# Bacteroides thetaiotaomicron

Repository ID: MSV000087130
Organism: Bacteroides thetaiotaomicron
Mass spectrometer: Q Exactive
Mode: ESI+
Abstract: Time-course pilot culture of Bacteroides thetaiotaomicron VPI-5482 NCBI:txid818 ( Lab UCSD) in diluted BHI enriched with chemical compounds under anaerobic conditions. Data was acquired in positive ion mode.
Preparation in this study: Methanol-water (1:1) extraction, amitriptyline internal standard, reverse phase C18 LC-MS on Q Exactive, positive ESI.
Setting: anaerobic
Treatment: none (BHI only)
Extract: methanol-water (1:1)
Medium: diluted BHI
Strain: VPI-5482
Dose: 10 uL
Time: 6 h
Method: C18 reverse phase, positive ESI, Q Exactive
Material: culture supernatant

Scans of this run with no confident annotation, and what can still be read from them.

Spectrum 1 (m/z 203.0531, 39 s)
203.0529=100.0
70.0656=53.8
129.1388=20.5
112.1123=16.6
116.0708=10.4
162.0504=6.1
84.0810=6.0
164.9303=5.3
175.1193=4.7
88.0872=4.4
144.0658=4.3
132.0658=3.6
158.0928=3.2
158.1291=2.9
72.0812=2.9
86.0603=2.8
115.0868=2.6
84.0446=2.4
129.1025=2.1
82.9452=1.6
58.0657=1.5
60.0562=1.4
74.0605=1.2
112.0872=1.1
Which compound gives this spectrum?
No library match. Formula: undetermined.

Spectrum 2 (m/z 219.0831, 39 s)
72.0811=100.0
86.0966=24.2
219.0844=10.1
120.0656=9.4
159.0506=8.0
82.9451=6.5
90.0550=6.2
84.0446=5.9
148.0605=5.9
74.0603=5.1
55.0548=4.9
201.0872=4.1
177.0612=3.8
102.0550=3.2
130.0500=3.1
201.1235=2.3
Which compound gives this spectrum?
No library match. Formula: undetermined.

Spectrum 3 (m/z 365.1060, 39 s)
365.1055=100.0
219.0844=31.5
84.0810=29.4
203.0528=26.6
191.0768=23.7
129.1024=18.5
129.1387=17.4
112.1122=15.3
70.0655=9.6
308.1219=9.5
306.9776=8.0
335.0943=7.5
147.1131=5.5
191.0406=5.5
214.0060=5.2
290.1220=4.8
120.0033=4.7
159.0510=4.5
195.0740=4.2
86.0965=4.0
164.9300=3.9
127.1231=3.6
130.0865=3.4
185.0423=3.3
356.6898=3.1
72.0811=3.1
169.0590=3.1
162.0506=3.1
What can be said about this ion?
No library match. Formula: undetermined. Losses from the precursor: CH2O to 335.0943, C6H10O5 to 203.0528, C6H12O6 to 185.0423. Fragments with one fitting formula: 147.1131 C6H15N2O2+, 130.0865 C6H12NO2+, 129.1387 C7H17N2+, 129.1024 C6H13N2O+, 127.1231 C7H15N2+, 112.1122 C7H14N+, 86.0965 C5H12N+, 84.0810 C5H10N+, 72.0811 C4H10N+, 70.0655 C4H8N+. Often a marker: 84.0810 (lysine or pipecolate immonium), 70.0655 (proline immonium); isomers are possible.

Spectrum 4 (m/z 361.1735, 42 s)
129.1024=100.0 (C6H13N2O+)
72.0811=83.5 (C4H10N+)
84.0810=46.1 (C5H10N+)
70.0655=19.1 (C4H8N+)
86.0966=17.0 (C5H12N+)
214.1188=16.9 (C9H16N3O3+ loss of C5H9NO4)
175.1194=14.7 (C6H15N4O2+ loss of C8H10O5)
133.0609=14.5 (C4H9N2O3+)
201.1234=12.1 (C9H17N2O3+ loss of C5H8N2O4)
262.1037=11.6 (C9H16N3O6+ loss of C5H9NO)
203.1028=11.5 (C8H15N2O4+ loss of C6H10N2O3)
197.1650=8.9 (C11H21N2O+ loss of C3H4N2O6)
229.1184=8.4 (C10H17N2O4+ loss of C4H8N2O3)
242.1866=8.1 (C12H24N3O2+ loss of C2HNO5)
169.0973=7.6 (C8H13N2O2+ loss of C6H12N2O5)
244.0930=7.2 (C9H14N3O5+ loss of C5H11NO2)
197.0919=6.8 (C9H13N2O3+ loss of C5H12N2O4)
118.0864=6.4 (C5H12NO2+)
245.0773=6.4 (C9H13N2O6+ loss of C5H12N2O)
228.0506=6.0 (C9H10NO6+ loss of C5H15N3O)
102.0551=5.7 (C4H8NO2+)
227.0666=5.6 (C9H11N2O5+ loss of C5H14N2O2)
147.1129=5.4 (C6H15N2O2+)
158.0926=5.4 (C6H12N3O2+)
148.0606=5.2 (C5H10NO4+)
84.0446=5.1 (C4H6NO+)
116.0707=4.9 (C5H10NO2+)
127.0868=4.7 (C6H11N2O+)
What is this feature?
Tentatively Val-Asn-Glu, CC(C)C(N)C(=O)NC(CC(N)=O)C(=O)NC(CCC(=O)O)C(=O)O or a related isomer (C14H24N4O7, [M+H]+).
Structure candidates for C14H24N4O7 [M+H]+, most likely first: 0.58 Val-Asn-Glu, CC(C)C(N)C(=O)NC(CC(N)=O)C(=O)NC(CCC(=O)O)C(=O)O; 0.42 none of these

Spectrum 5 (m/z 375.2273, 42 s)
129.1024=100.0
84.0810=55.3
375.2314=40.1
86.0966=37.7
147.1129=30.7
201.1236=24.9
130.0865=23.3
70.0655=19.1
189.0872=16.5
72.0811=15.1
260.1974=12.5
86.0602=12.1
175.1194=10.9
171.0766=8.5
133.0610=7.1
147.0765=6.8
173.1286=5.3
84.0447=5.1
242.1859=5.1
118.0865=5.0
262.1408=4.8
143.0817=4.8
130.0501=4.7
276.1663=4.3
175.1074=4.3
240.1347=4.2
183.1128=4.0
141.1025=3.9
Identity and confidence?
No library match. Formula candidates: C21H31N2O4+ 0.54. The first would be C21H30N2O4 as [M+H]+. Under C21H31N2O4+: fragment formulas: 201.1236 C9H17N2O3+, 189.0872 C7H13N2O4+, 175.1074 C7H15N2O3+, 173.1286 C8H17N2O2+, 171.0766 C7H11N2O3+, 147.1129 C6H15N2O2+, 147.0765 C5H11N2O3+, 143.0817 C6H11N2O2+, 133.0610 C4H9N2O3+, 130.0865 C6H12NO2+, 130.0501 C5H8NO3+, 129.1024 C6H13N2O+, 118.0865 C5H12NO2+, 86.0966 C5H12N+, 86.0602 C4H8NO+, 84.0810 C5H10N+, 84.0447 C4H6NO+, 72.0811 C4H10N+, 70.0655 C4H8N+.

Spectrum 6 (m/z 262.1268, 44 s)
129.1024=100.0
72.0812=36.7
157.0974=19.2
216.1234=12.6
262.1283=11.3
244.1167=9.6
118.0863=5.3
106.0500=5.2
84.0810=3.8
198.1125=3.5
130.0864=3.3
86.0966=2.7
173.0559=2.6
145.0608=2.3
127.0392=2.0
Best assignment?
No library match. Formula: undetermined. Fragments with one fitting formula: 157.0974 C7H13N2O2+, 129.1024 C6H13N2O+, 118.0863 C5H12NO2+, 106.0500 C3H8NO3+, 72.0812 C4H10N+.

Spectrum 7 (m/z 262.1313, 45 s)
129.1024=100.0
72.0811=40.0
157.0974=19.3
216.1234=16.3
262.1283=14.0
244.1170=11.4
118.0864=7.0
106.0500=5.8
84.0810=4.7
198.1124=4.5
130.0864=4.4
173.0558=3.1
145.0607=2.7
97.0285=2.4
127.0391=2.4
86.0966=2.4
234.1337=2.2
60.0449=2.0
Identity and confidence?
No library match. Formula: undetermined. Fragments with one fitting formula: 157.0974 C7H13N2O2+, 129.1024 C6H13N2O+, 118.0864 C5H12NO2+, 72.0811 C4H10N+.

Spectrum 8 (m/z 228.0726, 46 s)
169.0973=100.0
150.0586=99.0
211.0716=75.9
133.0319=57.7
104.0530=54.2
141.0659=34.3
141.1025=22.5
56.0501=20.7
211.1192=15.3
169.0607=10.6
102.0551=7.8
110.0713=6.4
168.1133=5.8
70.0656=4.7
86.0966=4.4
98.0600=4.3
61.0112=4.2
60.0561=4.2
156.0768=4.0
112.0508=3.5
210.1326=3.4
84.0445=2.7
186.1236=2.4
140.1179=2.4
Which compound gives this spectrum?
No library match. Formula: undetermined. Fragments with one fitting formula: 169.0607 C7H9N2O3+, 110.0713 C5H8N3+, 102.0551 C4H8NO2+.

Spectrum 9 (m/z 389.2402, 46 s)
129.1023=100.0 (C6H13N2O+)
84.0810=66.9 (C5H10N+)
389.2404=26.4 (precursor)
86.0966=13.0 (C5H12N+)
197.1650=10.7 (C11H21N2O+ loss of C6H12N2O5)
242.1864=7.8 (C12H24N3O2+ loss of C5H9NO4)
261.1449=6.0 (C11H21N2O5+ loss of C6H12N2O)
101.1074=5.6 (C5H13N2+)
224.1761=3.2
148.0605=2.7
225.1584=2.1
Identity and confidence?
Tentatively Lys-Ile-Glu, CCC(C)C(NC(=O)C(N)CCCCN)C(=O)NC(CCC(=O)O)C(=O)O or a related isomer (C17H32N4O6, [M+H]+). Class: Polypeptides.
Structure candidates for C17H32N4O6 [M+H]+, most likely first: 0.30 Lys-Ile-Glu, CCC(C)C(NC(=O)C(N)CCCCN)C(=O)NC(CCC(=O)O)C(=O)O; 0.11 Lys-Leu-Glu, CC(C)CC(NC(=O)C(N)CCCCN)C(=O)NC(CCC(=O)O)C(=O)O; 0.59 none of these

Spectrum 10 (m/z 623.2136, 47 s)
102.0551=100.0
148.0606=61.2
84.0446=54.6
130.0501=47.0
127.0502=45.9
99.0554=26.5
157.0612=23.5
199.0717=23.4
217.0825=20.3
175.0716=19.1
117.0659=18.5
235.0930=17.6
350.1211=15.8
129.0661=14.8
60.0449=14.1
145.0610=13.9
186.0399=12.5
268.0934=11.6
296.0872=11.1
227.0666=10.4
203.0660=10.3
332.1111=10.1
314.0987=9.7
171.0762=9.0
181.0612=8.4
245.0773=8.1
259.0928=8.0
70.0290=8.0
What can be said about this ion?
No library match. Formula: undetermined. Fragments with one fitting formula: 171.0762 C7H11N2O3+, 157.0612 C6H9N2O3+, 148.0606 C5H10NO4+, 145.0610 C5H9N2O3+, 130.0501 C5H8NO3+, 129.0661 C5H9N2O2+, 127.0502 C5H7N2O2+, 117.0659 C4H9N2O2+, 102.0551 C4H8NO2+, 99.0554 C4H7N2O+, 84.0446 C4H6NO+, 70.0290 C3H4NO+, 60.0449 C2H6NO+. Often a marker: 84.0446 (glutamate or glutamine fragment); isomers are possible.

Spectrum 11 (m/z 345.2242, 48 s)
345.2249=100.0 (precursor)
175.1192=62.7 (C6H15N4O2+ loss of C8H14N2O2)
143.1181=58.8 (C7H15N2O+)
70.0655=54.3 (C4H8N+)
158.0926=22.4 (C6H12N3O2+ loss of C8H17N3O2)
86.0966=21.4 (C5H12N+)
116.0707=17.3 (C5H10NO2+)
187.1079=14.0 (C8H15N2O3+ loss of C6H14N4O)
60.0561=12.8
310.1878=11.6 (C14H24N5O3+ loss of H2O + NH3)
112.0871=9.2 (C5H10N3+)
232.1407=8.5 (C8H18N5O3+ loss of C6H11NO)
115.0867=8.4 (C5H11N2O+)
171.1129=8.3 (C8H15N2O2+ loss of C6H14N4O2)
129.1024=7.5 (C6H13N2O+)
217.1186=7.4 (C9H17N2O4+ loss of C5H12N4)
75.0556=6.3 (C2H7N2O+)
328.1984=5.9 (C14H26N5O4+ loss of NH3)
84.0810=5.4 (C5H10N+)
130.0975=5.3 (C5H12N3O+)
127.0868=4.5 (C6H11N2O+)
157.1087=4.1 (C6H13N4O+ loss of C8H16N2O3)
215.1141=3.9 (C8H15N4O3+ loss of C6H14N2O)
225.1714=3.8 (C11H21N4O+ loss of C3H8N2O3)
72.0812=3.5 (C4H10N+)
102.0551=3.2 (C4H8NO2+)
155.0817=2.8 (C7H11N2O2+ loss of C7H18N4O2)
140.0821=2.6 (C6H10N3O+)
Best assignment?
Tentatively Gly-Ile-Arg, CCC(C)C(NC(=O)CN)C(=O)NC(CCCN=C(N)N)C(=O)O or a related isomer (C14H28N6O4, [M+H]+). Class: Polypeptides.

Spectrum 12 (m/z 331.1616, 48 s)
129.1023=100.0 (C6H13N2O+)
70.0655=47.7 (C4H8N+)
84.0810=28.4 (C5H10N+)
187.1079=24.4 (C8H15N2O3+ loss of C5H8N2O3)
127.0867=17.1 (C6H11N2O+)
86.0966=9.2 (C5H12N+)
155.0816=9.1 (C7H11N2O2+ loss of C6H12N2O4)
200.1395=8.9 (C9H18N3O2+ loss of C4H5NO4)
203.1028=8.7 (C8H15N2O4+ loss of C5H8N2O2)
159.0766=7.1 (C6H11N2O3+ loss of C7H12N2O3)
218.1503=5.6 (C9H20N3O3+ loss of C4H3NO3)
84.0446=4.8 (C4H6NO+)
155.1179=2.6
256.1296=2.5
260.1973=2.4
147.1129=2.4
313.1510=2.4
74.0604=2.3
242.1866=2.2
56.0500=2.1
136.0759=2.0
183.1130=2.0
Which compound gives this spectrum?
Best ion formula, uncertain: C13H23N4O6+. This scan alone may not settle the call.

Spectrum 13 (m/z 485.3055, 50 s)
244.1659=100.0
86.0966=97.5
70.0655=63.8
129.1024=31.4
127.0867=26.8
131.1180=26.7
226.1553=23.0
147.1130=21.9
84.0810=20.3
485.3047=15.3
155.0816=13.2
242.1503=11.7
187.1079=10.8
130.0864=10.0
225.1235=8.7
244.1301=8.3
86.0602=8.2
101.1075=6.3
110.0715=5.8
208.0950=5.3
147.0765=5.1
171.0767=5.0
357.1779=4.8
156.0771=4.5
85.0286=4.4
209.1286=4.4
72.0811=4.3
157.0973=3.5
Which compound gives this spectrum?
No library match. Formula: undetermined. Fragments with one fitting formula: 171.0767 C7H11N2O3+, 155.0816 C7H11N2O2+, 147.1130 C6H15N2O2+, 147.0765 C5H11N2O3+, 131.1180 C6H15N2O+, 130.0864 C6H12NO2+, 129.1024 C6H13N2O+, 127.0867 C6H11N2O+, 110.0715 C5H8N3+, 101.1075 C5H13N2+, 86.0966 C5H12N+, 86.0602 C4H8NO+, 84.0810 C5H10N+, 70.0655 C4H8N+. Often a marker: 86.0966 (leucine or isoleucine immonium), 84.0810 (lysine or pipecolate immonium), 70.0655 (proline immonium); isomers are possible.

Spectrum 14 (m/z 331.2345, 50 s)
129.1023=100.0 (C6H13N2O+)
84.0810=20.4 (C5H10N+)
147.0766=15.4 (C5H11N2O3+ loss of C10H20N2O)
200.1395=13.0 (C9H18N3O2+ loss of C6H13NO2)
86.0966=12.9 (C5H12N+)
70.0655=12.4 (C4H8N+)
331.2349=11.3 (precursor)
130.0500=8.9 (C5H8NO3+)
187.1079=8.9 (C8H15N2O3+ loss of C7H16N2O)
218.1502=6.4 (C9H20N3O3+ loss of C6H11NO)
157.1338=5.9 (C8H17N2O+ loss of C7H14N2O3)
260.1971=3.6
183.0767=3.5
155.1180=2.7
147.1130=2.6
84.0446=2.5
183.1129=2.3
72.0811=2.3
127.0868=2.3
155.0818=2.3
218.1153=2.1
What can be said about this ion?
Tentatively Lys-Ala-Leu, CC(C)CC(NC(=O)C(C)NC(=O)C(N)CCCCN)C(=O)O or a related isomer (C15H30N4O4, [M+H]+). Class: Polypeptides.
Structure candidates for C15H30N4O4 [M+H]+, most likely first: 0.30 Lys-Ala-Ile, CCC(C)C(NC(=O)C(C)NC(=O)C(N)CCCCN)C(=O)O; 0.12 Lys-Ala-Leu, CC(C)CC(NC(=O)C(C)NC(=O)C(N)CCCCN)C(=O)O; 0.05 Lys-Ile-Ala, CCC(C)C(NC(=O)C(N)CCCCN)C(=O)NC(C)C(=O)O; 0.53 none of these

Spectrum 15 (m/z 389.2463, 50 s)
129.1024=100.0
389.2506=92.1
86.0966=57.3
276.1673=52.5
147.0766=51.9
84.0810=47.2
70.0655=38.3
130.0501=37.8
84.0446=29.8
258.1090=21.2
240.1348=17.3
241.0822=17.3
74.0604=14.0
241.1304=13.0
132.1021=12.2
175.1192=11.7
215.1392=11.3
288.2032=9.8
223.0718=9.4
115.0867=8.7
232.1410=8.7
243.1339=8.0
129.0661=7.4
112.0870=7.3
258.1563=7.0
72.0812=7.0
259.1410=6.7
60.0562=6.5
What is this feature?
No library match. Formula: undetermined. Fragments with one fitting formula: 147.0766 C5H11N2O3+, 132.1021 C6H14NO2+, 130.0501 C5H8NO3+, 129.1024 C6H13N2O+, 129.0661 C5H9N2O2+, 115.0867 C5H11N2O+, 112.0870 C5H10N3+, 86.0966 C5H12N+, 84.0810 C5H10N+, 84.0446 C4H6NO+, 74.0604 C3H8NO+, 72.0812 C4H10N+, 70.0655 C4H8N+. Often a marker: 86.0966 (leucine or isoleucine immonium), 84.0810 (lysine or pipecolate immonium), 84.0446 (glutamate or glutamine fragment); isomers are possible.
